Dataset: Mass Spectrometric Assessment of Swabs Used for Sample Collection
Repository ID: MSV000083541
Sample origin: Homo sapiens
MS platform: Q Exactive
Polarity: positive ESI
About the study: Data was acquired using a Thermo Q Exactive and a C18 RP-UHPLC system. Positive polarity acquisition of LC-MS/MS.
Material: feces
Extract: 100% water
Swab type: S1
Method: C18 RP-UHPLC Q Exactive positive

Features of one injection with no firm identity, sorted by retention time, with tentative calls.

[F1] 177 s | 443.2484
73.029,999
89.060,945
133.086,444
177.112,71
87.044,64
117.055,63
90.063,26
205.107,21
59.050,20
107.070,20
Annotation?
Likely formula C19H38O11 ([M+H]+, ion C19H39O11+).
Peak assignments: 73.029 = C3H5O2+; 87.044 = C4H7O2+; 89.060 = C4H9O2+; 117.055 = C5H9O3+
Chance of each structure for C19H38O11 [M+H]+: 0.17 O=COCCOCCOCCOCCOCCOCCOCCOCCOCCO (in silico); 0.05 O=C(O)CCOCCOCCOCCOCCOCCOCCOCCOCCO; 0.78 not listed

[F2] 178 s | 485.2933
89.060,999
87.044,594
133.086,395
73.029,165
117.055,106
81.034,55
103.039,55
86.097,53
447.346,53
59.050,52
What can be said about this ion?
The ion is C22H45O11+.
Peak assignments: 59.050 = C3H7O+; 73.029 = C3H5O2+; 81.034 = C5H5O+; 87.044 = C4H7O2+; 89.060 = C4H9O2+; 103.039 = C4H7O3+; 117.055 = C5H9O3+
Chance of each structure: 0.30 undecaethylene glycol, OCCOCCOCCOCCOCCOCCOCCOCCOCCOCCOCCO as [M+H-H2O]+; 0.20 C=COCCOCCOCCOCCOCCOCCOCCOCCOCCOCCO as [M+H]+; 0.05 1,4,7,10,13,16,19,22,25,28,31-undecaoxacyclotritriacontane, C1COCCOCCOCCOCCOCCOCCOCCOCCOCCOCCO1 as [M+H]+; 0.05 CCOCCOCCOCCOCCOCCOCCOCCOCCOCCC(=O)OC as [M+H]+; 0.40 not listed

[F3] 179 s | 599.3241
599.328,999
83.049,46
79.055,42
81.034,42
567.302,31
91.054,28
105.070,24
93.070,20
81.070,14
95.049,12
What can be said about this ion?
Likely formula C25H52O14 ([M+Na]+, ion C25H52NaO14+). Another ion of the same compound would help confirm this.
Peak assignments: 79.055 = C6H7+; 81.034 = C5H5O+; 81.070 = C6H9+; 83.049 = C5H7O+; 91.054 = C7H7+; 93.070 = C7H9+; 95.049 = C6H7O+; 105.070 = C8H9+; 599.328 = precursor

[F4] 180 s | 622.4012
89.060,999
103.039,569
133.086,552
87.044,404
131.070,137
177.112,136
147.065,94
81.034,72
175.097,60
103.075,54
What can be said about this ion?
Likely formula C27H56O14 ([M+NH4]+, ion C27H60NO14+). Class: Organooxygen compounds.
Peak assignments: 81.034 = C5H5O+; 87.044 = C4H7O2+; 89.060 = C4H9O2+; 103.039 = C4H7O3+; 103.075 = C5H11O2+; 131.070 = C6H11O3+; 147.065 = C6H11O4+; 175.097 = C8H15O4+
Chance of each structure for C27H56O14 [M+NH4]+: 0.30 COCCOCCOCCOCCOCCOCCOCCOCCOCCOCCOCCOCCOCCO; 0.04 CC(O)COCCOCCOCCOCCOCCOCCOCCOCCOCCOCCOCCOCCO (in silico); 0.66 not listed

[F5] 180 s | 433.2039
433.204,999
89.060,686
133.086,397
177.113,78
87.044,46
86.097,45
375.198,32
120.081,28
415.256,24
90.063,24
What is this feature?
Likely formula C18H34O10 ([M+Na]+, ion C18H34NaO10+). Another ion of the same compound would help confirm this.
Peak assignments: 87.044 = C4H7O2+; 89.060 = C4H9O2+; 433.204 = precursor

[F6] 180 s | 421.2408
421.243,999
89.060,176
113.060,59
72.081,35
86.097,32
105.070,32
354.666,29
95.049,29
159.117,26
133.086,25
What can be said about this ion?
By mass alone: 159.117 C12H15+, 113.060 C6H9O2+, 105.070 C8H9+, 95.049 C6H7O+, 89.060 C4H9O2+, 86.097 C5H12N+, 72.081 C4H10N+. Possible markers: 89.060 (polyethylene glycol unit), 86.097 (leucine or isoleucine immonium). Formula: undetermined. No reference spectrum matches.

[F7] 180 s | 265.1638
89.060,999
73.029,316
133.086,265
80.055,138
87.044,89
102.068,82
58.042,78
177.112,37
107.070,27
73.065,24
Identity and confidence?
Tentatively 18-Crown-6, C1COCCOCCOCCOCCOCCO1 (C12H24O6, [M+H]+).
Peak assignments: 73.029 = C3H5O2+ (C9H20O4 lost); 87.044 = C4H7O2+ (C8H18O4 lost); 89.060 = C4H9O2+ (C8H16O4 lost)
Chance of each structure for C12H24O6 [M+H]+: 0.52 18-Crown-6, C1COCCOCCOCCOCCOCCO1; 0.48 not listed

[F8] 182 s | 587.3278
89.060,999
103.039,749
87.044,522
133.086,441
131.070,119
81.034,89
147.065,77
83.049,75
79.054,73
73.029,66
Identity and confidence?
Likely formula C26H50O14 ([M+H]+, ion C26H51O14+).
Peak assignments: 73.029 = C3H5O2+; 79.054 = C6H7+; 81.034 = C5H5O+; 83.049 = C5H7O+; 87.044 = C4H7O2+; 89.060 = C4H9O2+; 103.039 = C4H7O3+; 131.070 = C6H11O3+; 147.065 = C6H11O4+
Chance of each structure: 0.18 CC(C)(C)OC(=O)COCCOCCOCCOCCOCCOCCOCCOCCOCCOCC(=O)O as [M+H]+; 0.04 O=C(CO)OCCOCCOCCOCCOCCOCCOCCOCCOCCOCCOCCOCCO as [M+H-H2O]+; 0.78 not listed

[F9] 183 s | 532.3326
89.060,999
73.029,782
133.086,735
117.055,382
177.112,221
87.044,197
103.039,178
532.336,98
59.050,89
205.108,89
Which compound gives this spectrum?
Ion formula probably C23H50NO12+.
Peak assignments: 59.050 = C3H7O+; 73.029 = C3H5O2+; 87.044 = C4H7O2+; 89.060 = C4H9O2+; 103.039 = C4H7O3+; 117.055 = C5H9O3+; 205.108 = C9H17O5+; 532.336 = precursor
Chance of each structure for C23H46O12 [M+NH4]+: 0.18 CCOC(=O)CCOCCOCCOCCOCCOCCOCCOCCOCCOCCO; 0.17 OCCOCCOCCOCCOCCOCCOCCOCCOCCOCCOCC1CO1; 0.04 O=CCCOCCOCCOCCOCCOCCOCCOCCOCCOCCOCCO (in silico); 0.61 not listed

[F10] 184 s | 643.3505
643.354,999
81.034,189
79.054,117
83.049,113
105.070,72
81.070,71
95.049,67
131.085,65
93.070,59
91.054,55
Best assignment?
Ion formula probably C27H56NaO15+. Another ion of the same compound would help confirm this.
Peak assignments: 79.054 = C6H7+; 81.034 = C5H5O+; 81.070 = C6H9+; 83.049 = C5H7O+; 91.054 = C7H7+; 93.070 = C7H9+; 95.049 = C6H7O+; 105.070 = C8H9+; 131.085 = C10H11+; 643.354 = precursor

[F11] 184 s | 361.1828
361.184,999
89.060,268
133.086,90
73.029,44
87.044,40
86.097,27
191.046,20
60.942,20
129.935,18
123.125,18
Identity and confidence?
Tentative formulas, best first: C15H30NaO8+ (score 0.56, explains 71%). The first would be C15H30O8 as [M+Na]+. Assuming C15H30NaO8+: fragment formulas: 89.060 C4H9O2+, 87.044 C4H7O2+, 73.029 C3H5O2+. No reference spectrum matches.

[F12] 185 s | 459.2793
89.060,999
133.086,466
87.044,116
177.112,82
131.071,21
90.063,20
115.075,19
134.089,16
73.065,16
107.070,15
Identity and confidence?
Tentatively decaethylene glycol, OCCOCCOCCOCCOCCOCCOCCOCCOCCOCCO (C20H42O11, [M+H]+). Class: Organooxygen compounds.
Peak assignments: 87.044 = C4H7O2+; 89.060 = C4H9O2+
Chance of each structure for C20H42O11 [M+H]+: 0.58 decaethylene glycol, OCCOCCOCCOCCOCCOCCOCCOCCOCCOCCO; 0.42 not listed

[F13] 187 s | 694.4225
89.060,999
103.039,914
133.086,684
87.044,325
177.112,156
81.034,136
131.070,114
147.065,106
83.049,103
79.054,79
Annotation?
Ion formula probably C30H64NO16+.
Peak assignments: 79.054 = C6H7+; 81.034 = C5H5O+; 83.049 = C5H7O+; 87.044 = C4H7O2+; 89.060 = C4H9O2+; 103.039 = C4H7O3+; 131.070 = C6H11O3+; 147.065 = C6H11O4+

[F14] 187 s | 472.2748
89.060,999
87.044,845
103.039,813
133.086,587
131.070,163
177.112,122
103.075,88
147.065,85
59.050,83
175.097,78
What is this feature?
Likely formula C20H38O11 ([M+NH4]+, ion C20H42NO11+).
Peak assignments: 59.050 = C3H7O+; 87.044 = C4H7O2+; 89.060 = C4H9O2+; 103.039 = C4H7O3+; 103.075 = C5H11O2+; 131.070 = C6H11O3+; 147.065 = C6H11O4+; 175.097 = C8H15O4+
Chance of each structure for C20H38O11 [M+NH4]+: 0.15 O=C1COCCOCCOCCOCCOCCOCCOCCOCCOCCO1 (in silico); 0.03 C=COCCOCCOCCOCCOCCOCCOCCOCCOCC(=O)O; 0.82 not listed

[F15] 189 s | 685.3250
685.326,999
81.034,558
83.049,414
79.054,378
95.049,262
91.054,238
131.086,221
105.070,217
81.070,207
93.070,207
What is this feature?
By mass alone: 131.086 C10H11+, 105.070 C8H9+, 95.049 C6H7O+, 93.070 C7H9+, 91.054 C7H7+, 83.049 C5H7O+, 81.070 C6H9+, 81.034 C5H5O+, 79.054 C6H7+. Possible markers: 91.054 (benzyl or tropylium). Tentative formulas, best first: C30H53O17+ (score 0.42, explains 100%); C34H53O12S+ (score 0.29, explains 100%). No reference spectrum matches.

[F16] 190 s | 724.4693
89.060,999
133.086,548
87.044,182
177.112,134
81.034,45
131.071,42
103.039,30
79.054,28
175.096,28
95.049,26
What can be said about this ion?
Ion formula probably C32H70NO16+.
Peak assignments: 81.034 = C5H5O+; 87.044 = C4H7O2+; 89.060 = C4H9O2+; 131.071 = C6H11O3+
Chance of each structure for C32H66O16 [M+NH4]+: 0.08 OCCOCCOCCOCCOCCOCCOCCOCCCCOCCOCCOCCOCCOCCOCCOCCO (in silico); 0.07 CCOCCOCCOCCOCCOCCOCCOCCOCCOCCOCCOCCOCCOCCOCCOCCO; 0.85 not listed

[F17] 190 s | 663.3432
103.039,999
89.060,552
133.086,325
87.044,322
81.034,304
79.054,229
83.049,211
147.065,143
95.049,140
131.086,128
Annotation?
Tentative formulas, best first: C28H55O17+ (score 0.66, explains 100%). The first would be C28H54O17 as [M+H]+. Assuming C28H55O17+: assigned ions: 147.065 C6H11O4+, 131.086 C10H11+, 103.039 C4H7O3+, 95.049 C6H7O+, 89.060 C4H9O2+, 87.044 C4H7O2+, 83.049 C5H7O+, 81.034 C5H5O+, 79.054 C6H7+. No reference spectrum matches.

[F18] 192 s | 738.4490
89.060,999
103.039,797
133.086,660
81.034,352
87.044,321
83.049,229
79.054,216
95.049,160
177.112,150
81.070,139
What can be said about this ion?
By mass alone: 103.039 C4H7O3+, 95.049 C6H7O+, 89.060 C4H9O2+, 87.044 C4H7O2+, 83.049 C5H7O+, 81.070 C6H9+, 81.034 C5H5O+, 79.054 C6H7+. Possible markers: 89.060 (polyethylene glycol unit). Tentative formulas, best first: C32H68NO17+ (score 0.15, explains 100%). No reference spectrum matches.

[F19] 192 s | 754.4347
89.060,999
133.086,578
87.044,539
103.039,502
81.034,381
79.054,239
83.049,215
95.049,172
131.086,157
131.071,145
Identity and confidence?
By mass alone: 131.086 C10H11+, 131.071 C6H11O3+, 103.039 C4H7O3+, 95.049 C6H7O+, 89.060 C4H9O2+, 87.044 C4H7O2+, 83.049 C5H7O+, 81.034 C5H5O+, 79.054 C6H7+. Possible markers: 89.060 (polyethylene glycol unit). Tentative formulas, best first: C32H69NO16P+ (score 0.12, explains 100%); C39H64NO13+ (score 0.09, explains 100%); C37H65NNaO13+ (score 0.09, explains 100%). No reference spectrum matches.

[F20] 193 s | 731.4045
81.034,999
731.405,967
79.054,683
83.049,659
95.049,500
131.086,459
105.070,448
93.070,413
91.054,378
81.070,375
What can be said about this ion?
By mass alone: 131.086 C10H11+, 105.070 C8H9+, 95.049 C6H7O+, 93.070 C7H9+, 91.054 C7H7+, 83.049 C5H7O+, 81.070 C6H9+, 81.034 C5H5O+, 79.054 C6H7+. Possible markers: 91.054 (benzyl or tropylium). Tentative formulas, best first: C33H63O17+ (score 0.30, explains 100%). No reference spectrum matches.

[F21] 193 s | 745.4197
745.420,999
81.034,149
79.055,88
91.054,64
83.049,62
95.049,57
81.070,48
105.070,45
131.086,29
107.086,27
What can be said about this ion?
Likely HO-PEG16-OH, OCCOCCOCCOCCOCCOCCOCCOCCOCCOCCOCCOCCOCCOCCOCCOCCO (C32H66O17, [M+Na]+). Class: Organooxygen compounds. Another ion of the same compound would help confirm this.
Peak assignments: 79.055 = C6H7+; 81.034 = C5H5O+; 81.070 = C6H9+; 83.049 = C5H7O+; 91.054 = C7H7+; 95.049 = C6H7O+; 105.070 = C8H9+; 107.086 = C8H11+; 131.086 = C10H11+; 745.420 = precursor

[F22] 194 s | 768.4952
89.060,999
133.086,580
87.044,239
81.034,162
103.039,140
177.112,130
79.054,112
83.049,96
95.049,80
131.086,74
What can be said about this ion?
Likely formula C34H70O17 ([M+NH4]+, ion C34H74NO17+). Class: Organooxygen compounds. This scan alone may not settle the call.
Peak assignments: 79.054 = C6H7+; 81.034 = C5H5O+; 83.049 = C5H7O+; 87.044 = C4H7O2+; 89.060 = C4H9O2+; 95.049 = C6H7O+; 103.039 = C4H7O3+; 131.086 = C10H11+
Chance of each structure for C34H70O17 [M+NH4]+: 0.10 CCOCCOCCOCCOCCOCCOCCOCCOCCOCCOCCOCCOCCOCCOCCOCCOCCO (in silico); 0.90 not listed

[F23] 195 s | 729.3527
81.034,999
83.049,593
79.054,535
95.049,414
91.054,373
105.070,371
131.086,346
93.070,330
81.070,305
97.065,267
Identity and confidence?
Tentative formulas, best first: C32H57O18+ (score 0.86, explains 100%). The first would be C32H56O18 as [M+H]+. Assuming C32H57O18+: fragment formulas: 131.086 C10H11+, 105.070 C8H9+, 97.065 C6H9O+, 95.049 C6H7O+, 93.070 C7H9+, 91.054 C7H7+, 83.049 C5H7O+, 81.070 C6H9+, 81.034 C5H5O+, 79.054 C6H7+. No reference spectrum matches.

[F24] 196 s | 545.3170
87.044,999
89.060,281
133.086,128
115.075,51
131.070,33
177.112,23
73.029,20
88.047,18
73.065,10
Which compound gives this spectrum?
Ion formula probably C24H49O13+.
Peak assignments: 87.044 = C4H7O2+; 89.060 = C4H9O2+; 115.075 = C6H11O2+

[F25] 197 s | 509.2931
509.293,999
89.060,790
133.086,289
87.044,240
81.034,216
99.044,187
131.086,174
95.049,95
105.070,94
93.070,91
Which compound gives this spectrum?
By mass alone: 131.086 C10H11+, 105.070 C8H9+, 99.044 C5H7O2+, 95.049 C6H7O+, 93.070 C7H9+, 89.060 C4H9O2+, 87.044 C4H7O2+, 81.034 C5H5O+. Possible markers: 89.060 (polyethylene glycol unit). Formula: undetermined. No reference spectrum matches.

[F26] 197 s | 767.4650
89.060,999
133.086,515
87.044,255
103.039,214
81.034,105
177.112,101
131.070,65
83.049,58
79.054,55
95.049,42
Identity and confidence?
Likely HO-PEG17-OH, OCCOCCOCCOCCOCCOCCOCCOCCOCCOCCOCCOCCOCCOCCOCCOCCOCCO (C34H70O18, [M+H]+). Class: Organooxygen compounds. This scan alone may not settle the call.
Peak assignments: 79.054 = C6H7+; 81.034 = C5H5O+; 83.049 = C5H7O+; 87.044 = C4H7O2+; 89.060 = C4H9O2+; 95.049 = C6H7O+; 103.039 = C4H7O3+; 131.070 = C6H11O3+
Chance of each structure for C34H70O18 [M+H]+: 0.74 HO-PEG17-OH, OCCOCCOCCOCCOCCOCCOCCOCCOCCOCCOCCOCCOCCOCCOCCOCCOCCO; 0.26 not listed

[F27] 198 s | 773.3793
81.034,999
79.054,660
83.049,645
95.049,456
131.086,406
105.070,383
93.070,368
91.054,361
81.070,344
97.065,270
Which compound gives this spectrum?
By mass alone: 131.086 C10H11+, 105.070 C8H9+, 97.065 C6H9O+, 95.049 C6H7O+, 93.070 C7H9+, 91.054 C7H7+, 83.049 C5H7O+, 81.070 C6H9+, 81.034 C5H5O+, 79.054 C6H7+. Possible markers: 91.054 (benzyl or tropylium). Formula: undetermined. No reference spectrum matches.

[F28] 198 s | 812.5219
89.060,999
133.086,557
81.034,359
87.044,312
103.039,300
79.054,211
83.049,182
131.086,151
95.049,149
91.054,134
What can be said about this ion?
Ion formula probably C36H78NO18+. The call may need more than this one scan.
Peak assignments: 79.054 = C6H7+; 81.034 = C5H5O+; 83.049 = C5H7O+; 87.044 = C4H7O2+; 89.060 = C4H9O2+; 91.054 = C7H7+; 95.049 = C6H7O+; 103.039 = C4H7O3+; 131.086 = C10H11+
Chance of each structure for C36H74O18 [M+NH4]+: 0.30 COCCOCCOCCOCCOCCOCCOCCOCCOCCOCCOCCOCCOCCOCCOCCOCCOCCOC; 0.03 COCCOCCOCCOCCOCCOCC(COCCOCCOCCOCCOCCOC)OCCOCCOCCOCCOCCOC; 0.67 not listed

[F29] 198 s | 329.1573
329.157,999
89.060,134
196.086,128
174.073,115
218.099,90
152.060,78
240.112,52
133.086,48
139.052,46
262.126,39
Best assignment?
By mass alone: 89.060 C4H9O2+. Possible markers: 89.060 (polyethylene glycol unit). Formula: undetermined. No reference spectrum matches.

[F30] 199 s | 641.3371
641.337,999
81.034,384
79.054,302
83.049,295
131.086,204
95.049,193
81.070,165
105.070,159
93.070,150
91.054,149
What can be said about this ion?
Ion formula probably C27H54NaO15+. Another ion of the same compound would help confirm this.
Peak assignments: 79.054 = C6H7+; 81.034 = C5H5O+; 81.070 = C6H9+; 83.049 = C5H7O+; 91.054 = C7H7+; 93.070 = C7H9+; 95.049 = C6H7O+; 105.070 = C8H9+; 131.086 = C10H11+; 641.337 = precursor

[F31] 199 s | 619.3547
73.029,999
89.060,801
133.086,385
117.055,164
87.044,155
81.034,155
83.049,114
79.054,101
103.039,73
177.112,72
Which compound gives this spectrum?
Likely formula C27H54O15 ([M+H]+, ion C27H55O15+). This scan alone may not settle the call.
Peak assignments: 73.029 = C3H5O2+; 79.054 = C6H7+; 81.034 = C5H5O+; 83.049 = C5H7O+; 87.044 = C4H7O2+; 89.060 = C4H9O2+; 103.039 = C4H7O3+; 117.055 = C5H9O3+
Chance of each structure for C27H54O15 [M+H]+: 0.12 O=COCCOCCOCCOCCOCCOCCOCCOCCOCCOCCOCCOCCOCCO (in silico); 0.07 O=C(O)CCOCCOCCOCCOCCOCCOCCOCCOCCOCCOCCOCCOCCO; 0.81 not listed

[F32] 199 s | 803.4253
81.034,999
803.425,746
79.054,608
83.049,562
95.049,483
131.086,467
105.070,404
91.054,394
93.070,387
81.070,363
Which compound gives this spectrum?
By mass alone: 131.086 C10H11+, 105.070 C8H9+, 95.049 C6H7O+, 93.070 C7H9+, 91.054 C7H7+, 83.049 C5H7O+, 81.070 C6H9+, 81.034 C5H5O+, 79.054 C6H7+. Possible markers: 91.054 (benzyl or tropylium). Formula: undetermined. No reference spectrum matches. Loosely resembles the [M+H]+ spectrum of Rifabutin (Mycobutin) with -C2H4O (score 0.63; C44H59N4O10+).

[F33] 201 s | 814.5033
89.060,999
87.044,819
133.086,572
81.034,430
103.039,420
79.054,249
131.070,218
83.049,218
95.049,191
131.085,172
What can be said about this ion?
By mass alone: 131.085 C10H11+, 131.070 C6H11O3+, 103.039 C4H7O3+, 95.049 C6H7O+, 89.060 C4H9O2+, 87.044 C4H7O2+, 83.049 C5H7O+, 81.034 C5H5O+, 79.054 C6H7+. Possible markers: 89.060 (polyethylene glycol unit). Formula: undetermined. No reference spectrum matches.

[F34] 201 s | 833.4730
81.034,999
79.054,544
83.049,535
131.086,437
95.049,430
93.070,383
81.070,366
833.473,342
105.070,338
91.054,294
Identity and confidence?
Tentatively OCCOCCOCCOCCOCCOCCOCCOCCOCCOCCOCCOCCOCCOCCOCCOCCOCCOCCO (C36H74O19, [M+Na]+). Class: Organooxygen compounds. Another ion of the same compound would help confirm this.
Peak assignments: 79.054 = C6H7+; 81.034 = C5H5O+; 81.070 = C6H9+; 83.049 = C5H7O+; 91.054 = C7H7+; 93.070 = C7H9+; 95.049 = C6H7O+; 105.070 = C8H9+; 131.086 = C10H11+; 833.473 = precursor
